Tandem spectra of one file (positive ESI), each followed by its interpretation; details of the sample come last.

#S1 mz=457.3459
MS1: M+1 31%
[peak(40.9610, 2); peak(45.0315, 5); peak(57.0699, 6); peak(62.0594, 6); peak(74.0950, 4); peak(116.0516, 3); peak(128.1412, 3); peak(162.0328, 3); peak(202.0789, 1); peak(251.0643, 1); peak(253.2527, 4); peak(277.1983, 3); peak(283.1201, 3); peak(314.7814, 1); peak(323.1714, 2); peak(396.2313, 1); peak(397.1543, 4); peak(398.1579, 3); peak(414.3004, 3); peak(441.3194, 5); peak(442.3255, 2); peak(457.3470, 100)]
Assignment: Fragments with one fitting formula: 62.0594 C2H8NO+, 57.0699 C4H9+. RT 18.7 min. Energy setting: 20.

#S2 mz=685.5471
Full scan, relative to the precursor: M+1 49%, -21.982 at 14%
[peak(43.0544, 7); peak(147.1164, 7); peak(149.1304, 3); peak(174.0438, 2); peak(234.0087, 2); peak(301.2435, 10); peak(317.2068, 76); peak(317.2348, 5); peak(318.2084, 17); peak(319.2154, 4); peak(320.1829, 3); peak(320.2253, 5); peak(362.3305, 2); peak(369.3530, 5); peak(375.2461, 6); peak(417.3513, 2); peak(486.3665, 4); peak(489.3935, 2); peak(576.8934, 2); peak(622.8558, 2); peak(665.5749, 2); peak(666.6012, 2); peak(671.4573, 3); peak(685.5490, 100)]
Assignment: Likely formula C45H74O3 ([M+Na]+, ion C45H74NaO3+). Class: Steroids and steroid derivatives. This scan alone may not settle the call. (p = 0.76). RT 18.7 min. Energy setting: 20.

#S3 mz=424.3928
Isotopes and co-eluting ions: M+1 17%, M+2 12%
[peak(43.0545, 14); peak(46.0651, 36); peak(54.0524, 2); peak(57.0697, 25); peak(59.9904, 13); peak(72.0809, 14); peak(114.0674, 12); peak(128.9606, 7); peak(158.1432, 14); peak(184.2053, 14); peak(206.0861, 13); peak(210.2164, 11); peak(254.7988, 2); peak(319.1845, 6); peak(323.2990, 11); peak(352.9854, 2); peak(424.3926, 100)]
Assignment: Fragments with one fitting formula: 57.0697 C4H9+, 46.0651 C2H8N+. RT 18.7 min. Energy setting: 20.

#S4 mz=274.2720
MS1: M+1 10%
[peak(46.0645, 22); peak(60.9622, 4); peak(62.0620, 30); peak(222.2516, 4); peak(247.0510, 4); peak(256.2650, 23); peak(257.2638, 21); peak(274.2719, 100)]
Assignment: The ion is C16H36NO2+. This scan alone may not settle the call. RT 18.7 min. Energy setting: 20.

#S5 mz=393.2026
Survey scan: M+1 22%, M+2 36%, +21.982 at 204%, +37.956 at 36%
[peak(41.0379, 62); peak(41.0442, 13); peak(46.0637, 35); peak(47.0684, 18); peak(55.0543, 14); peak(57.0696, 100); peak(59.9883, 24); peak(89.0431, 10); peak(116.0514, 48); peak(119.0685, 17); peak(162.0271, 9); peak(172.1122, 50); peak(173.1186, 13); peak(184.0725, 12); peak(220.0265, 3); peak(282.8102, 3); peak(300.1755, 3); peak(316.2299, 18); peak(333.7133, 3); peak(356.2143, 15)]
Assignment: Tentative composition C18H37N2OS3+. (p = 0.53). RT 18.7 min. Energy setting: 20.

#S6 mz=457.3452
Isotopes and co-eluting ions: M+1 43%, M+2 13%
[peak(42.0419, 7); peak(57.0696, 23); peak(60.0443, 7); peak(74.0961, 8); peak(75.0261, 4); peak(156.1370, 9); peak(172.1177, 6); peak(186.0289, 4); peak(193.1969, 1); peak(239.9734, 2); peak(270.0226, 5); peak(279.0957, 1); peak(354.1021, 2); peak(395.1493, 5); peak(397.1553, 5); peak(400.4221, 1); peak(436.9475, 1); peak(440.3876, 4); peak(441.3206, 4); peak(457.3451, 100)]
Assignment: Candidate ion formulas, none certain: C22H45N6O4+ 0.21. Fragments with one fitting formula: 172.1177 C6H14N5O+, 156.1370 C9H18NO+, 74.0961 C4H12N+, 60.0443 C2H6NO+, 57.0696 C4H9+. RT 18.7 min. Energy setting: 20.

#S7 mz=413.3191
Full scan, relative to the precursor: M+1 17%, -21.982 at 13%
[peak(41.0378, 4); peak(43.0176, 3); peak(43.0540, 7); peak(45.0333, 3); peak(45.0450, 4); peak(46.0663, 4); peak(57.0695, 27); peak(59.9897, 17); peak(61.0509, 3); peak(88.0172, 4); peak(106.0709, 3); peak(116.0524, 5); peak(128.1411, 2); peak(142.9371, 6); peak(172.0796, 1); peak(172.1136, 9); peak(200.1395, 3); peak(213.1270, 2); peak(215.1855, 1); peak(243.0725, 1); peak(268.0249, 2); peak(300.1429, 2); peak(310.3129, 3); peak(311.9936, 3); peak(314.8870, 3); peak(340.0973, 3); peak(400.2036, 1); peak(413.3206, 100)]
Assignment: Fragments with one fitting formula: 57.0695 C4H9+, 45.0333 C2H5O+, 43.0540 C3H7+, 43.0176 C2H3O+, 41.0378 C3H5+. RT 18.7 min. Energy setting: 20.

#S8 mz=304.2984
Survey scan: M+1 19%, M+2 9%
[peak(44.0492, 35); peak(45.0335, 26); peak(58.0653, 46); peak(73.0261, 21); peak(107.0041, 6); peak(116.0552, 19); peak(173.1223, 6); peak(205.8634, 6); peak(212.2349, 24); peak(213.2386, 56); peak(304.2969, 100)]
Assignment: Fragments with one fitting formula: 45.0335 C2H5O+, 44.0492 C2H6N+. RT 18.7 min. Energy setting: 20.

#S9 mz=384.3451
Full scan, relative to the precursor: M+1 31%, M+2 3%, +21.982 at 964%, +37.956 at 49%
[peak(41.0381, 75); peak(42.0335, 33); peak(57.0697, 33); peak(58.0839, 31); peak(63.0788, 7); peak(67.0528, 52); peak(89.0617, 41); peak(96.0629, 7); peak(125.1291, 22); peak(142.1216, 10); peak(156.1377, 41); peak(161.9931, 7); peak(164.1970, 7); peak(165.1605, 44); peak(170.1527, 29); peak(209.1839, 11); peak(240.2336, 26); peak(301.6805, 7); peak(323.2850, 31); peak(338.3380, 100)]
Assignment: Tentative composition C23H46NO3+. This scan alone may not settle the call. RT 18.8 min. Energy setting: 20.

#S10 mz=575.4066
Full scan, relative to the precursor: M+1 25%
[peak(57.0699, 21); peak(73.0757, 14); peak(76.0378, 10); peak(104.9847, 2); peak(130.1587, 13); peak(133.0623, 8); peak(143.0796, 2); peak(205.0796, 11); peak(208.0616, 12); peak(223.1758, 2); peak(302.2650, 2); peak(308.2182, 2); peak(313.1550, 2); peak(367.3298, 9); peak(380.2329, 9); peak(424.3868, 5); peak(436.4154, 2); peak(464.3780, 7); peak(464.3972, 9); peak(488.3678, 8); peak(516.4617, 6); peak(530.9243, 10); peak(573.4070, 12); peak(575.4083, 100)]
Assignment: Fragments with one fitting formula: 73.0757 C3H9N2+, 57.0699 C4H9+. RT 18.8 min. Energy setting: 20.

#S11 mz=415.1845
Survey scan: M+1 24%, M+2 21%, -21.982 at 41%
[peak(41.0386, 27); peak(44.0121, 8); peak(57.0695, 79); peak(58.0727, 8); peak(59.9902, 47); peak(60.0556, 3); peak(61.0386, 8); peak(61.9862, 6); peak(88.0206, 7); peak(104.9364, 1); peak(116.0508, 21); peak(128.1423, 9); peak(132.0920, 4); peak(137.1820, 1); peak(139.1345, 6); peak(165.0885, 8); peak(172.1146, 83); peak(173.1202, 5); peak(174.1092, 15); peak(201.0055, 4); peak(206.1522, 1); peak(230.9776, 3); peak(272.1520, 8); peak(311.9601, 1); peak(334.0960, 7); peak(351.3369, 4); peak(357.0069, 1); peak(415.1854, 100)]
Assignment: Fragments with one fitting formula: 128.1423 C8H18N+, 57.0695 C4H9+, 41.0386 C3H5+. RT 18.8 min. Energy setting: 20.

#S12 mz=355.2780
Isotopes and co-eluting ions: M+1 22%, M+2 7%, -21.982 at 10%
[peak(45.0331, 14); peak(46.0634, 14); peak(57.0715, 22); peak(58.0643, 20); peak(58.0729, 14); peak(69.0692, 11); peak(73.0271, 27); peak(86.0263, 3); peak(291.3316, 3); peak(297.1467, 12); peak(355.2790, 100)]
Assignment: Fragments with one fitting formula: 69.0692 C5H9+, 58.0643 C3H8N+, 45.0331 C2H5O+. RT 18.8 min. Energy setting: 20.

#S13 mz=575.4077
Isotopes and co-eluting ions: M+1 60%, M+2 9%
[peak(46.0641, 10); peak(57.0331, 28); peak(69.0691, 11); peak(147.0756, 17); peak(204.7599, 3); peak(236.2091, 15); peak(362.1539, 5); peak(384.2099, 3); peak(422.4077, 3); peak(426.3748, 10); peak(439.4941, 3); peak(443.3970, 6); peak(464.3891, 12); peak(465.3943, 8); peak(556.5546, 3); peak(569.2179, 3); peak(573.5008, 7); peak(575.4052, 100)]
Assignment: Fragments with one fitting formula: 147.0756 C5H11N2O3+, 69.0691 C5H9+, 57.0331 C3H5O+. RT 18.8 min. Energy setting: 20.

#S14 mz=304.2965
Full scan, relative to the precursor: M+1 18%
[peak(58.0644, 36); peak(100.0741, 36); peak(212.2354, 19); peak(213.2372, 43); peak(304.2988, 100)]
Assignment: Tentative composition C21H38N+. This scan alone may not settle the call. RT 18.8 min. Energy setting: 20.

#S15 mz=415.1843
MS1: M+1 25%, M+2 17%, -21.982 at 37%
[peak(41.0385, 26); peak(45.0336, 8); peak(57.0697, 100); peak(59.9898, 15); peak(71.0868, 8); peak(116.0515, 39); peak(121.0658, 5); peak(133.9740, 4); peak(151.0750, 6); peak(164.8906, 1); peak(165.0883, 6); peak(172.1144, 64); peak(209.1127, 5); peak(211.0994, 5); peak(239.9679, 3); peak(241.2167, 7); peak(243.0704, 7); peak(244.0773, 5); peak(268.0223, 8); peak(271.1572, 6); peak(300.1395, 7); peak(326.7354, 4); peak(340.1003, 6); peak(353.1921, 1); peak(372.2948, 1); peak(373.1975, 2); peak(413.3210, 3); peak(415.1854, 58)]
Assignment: Fragments with one fitting formula: 57.0697 C4H9+, 45.0336 C2H5O+, 41.0385 C3H5+. RT 18.8 min. Energy setting: 20.

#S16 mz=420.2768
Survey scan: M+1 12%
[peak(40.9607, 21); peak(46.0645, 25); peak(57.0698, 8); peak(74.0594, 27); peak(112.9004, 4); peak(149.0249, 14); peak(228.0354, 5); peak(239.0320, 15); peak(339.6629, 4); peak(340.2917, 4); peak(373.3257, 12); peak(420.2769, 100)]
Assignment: Fragments with one fitting formula: 74.0594 C3H8NO+, 57.0698 C4H9+, 46.0645 C2H8N+. RT 18.8 min. Energy setting: 20.

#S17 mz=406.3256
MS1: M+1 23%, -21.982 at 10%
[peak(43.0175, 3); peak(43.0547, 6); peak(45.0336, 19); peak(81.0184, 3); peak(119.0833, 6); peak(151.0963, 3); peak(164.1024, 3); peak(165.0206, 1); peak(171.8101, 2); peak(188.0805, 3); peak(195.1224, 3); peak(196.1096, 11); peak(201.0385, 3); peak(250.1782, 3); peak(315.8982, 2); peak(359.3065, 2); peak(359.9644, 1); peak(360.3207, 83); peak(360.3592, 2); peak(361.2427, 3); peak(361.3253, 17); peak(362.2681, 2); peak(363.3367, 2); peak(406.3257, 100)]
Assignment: Tentative composition C23H45NNaO3+. This ion alone may not settle the call. (p = 0.80). RT 18.8 min. Energy setting: 20.

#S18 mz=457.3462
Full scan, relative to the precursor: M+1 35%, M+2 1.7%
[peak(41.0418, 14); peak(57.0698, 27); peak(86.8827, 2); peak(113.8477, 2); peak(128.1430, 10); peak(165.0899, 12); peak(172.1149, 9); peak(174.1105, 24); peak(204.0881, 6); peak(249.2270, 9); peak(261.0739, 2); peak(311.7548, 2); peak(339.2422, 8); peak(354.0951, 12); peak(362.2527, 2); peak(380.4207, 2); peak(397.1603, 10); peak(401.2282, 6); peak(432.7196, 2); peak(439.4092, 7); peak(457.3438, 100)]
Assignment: Fragments with one fitting formula: 165.0899 C10H13O2+, 57.0698 C4H9+. RT 18.8 min. Energy setting: 20.

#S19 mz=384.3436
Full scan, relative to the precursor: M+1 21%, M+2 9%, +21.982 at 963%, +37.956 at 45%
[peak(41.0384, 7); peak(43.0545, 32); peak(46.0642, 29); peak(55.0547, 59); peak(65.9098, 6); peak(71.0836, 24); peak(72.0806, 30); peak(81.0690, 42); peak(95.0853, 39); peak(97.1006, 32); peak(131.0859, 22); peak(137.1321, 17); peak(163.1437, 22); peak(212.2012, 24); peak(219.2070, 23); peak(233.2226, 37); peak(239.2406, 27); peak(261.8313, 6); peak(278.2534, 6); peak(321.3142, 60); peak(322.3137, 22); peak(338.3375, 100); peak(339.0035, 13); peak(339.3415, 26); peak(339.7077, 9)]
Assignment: Fragments: 95.0853 C7H11+, 81.0690 C6H9+, 55.0547 C4H7+, 43.0545 C3H7+. The ion is C23H46NO3+. RT 18.8 min. Energy setting: 20.

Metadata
Organism: Homo sapiens
Mass spectrometer: Bruker TIMS tof MS
Study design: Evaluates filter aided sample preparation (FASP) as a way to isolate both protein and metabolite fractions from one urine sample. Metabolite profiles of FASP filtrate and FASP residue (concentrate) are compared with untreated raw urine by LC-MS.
Extract: FASP residue (concentrate)
Material: urine
Sample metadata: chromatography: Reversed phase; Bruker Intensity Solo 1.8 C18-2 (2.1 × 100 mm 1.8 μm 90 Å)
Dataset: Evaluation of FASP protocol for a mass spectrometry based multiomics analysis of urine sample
